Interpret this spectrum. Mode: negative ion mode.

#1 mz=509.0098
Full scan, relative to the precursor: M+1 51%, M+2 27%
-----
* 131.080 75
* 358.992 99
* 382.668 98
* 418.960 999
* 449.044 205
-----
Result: Reads as inorganic or metal-containing ion. A better scan would help confirm this. Retention time: 148 s.

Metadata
Source: Homo sapiens
Mass spectrometer: Thermo Scientific Q Exactive Orbitrap
Study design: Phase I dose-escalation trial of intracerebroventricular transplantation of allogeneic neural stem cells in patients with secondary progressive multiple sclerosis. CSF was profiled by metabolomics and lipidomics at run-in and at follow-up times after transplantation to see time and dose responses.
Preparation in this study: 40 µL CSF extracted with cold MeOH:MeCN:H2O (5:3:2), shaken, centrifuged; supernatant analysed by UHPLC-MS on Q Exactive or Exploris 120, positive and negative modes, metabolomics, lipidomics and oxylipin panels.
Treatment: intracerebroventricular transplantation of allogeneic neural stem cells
Material: cerebrospinal fluid
Method: lipidomics negative mode
Time: 12 months after transplantation
Clinical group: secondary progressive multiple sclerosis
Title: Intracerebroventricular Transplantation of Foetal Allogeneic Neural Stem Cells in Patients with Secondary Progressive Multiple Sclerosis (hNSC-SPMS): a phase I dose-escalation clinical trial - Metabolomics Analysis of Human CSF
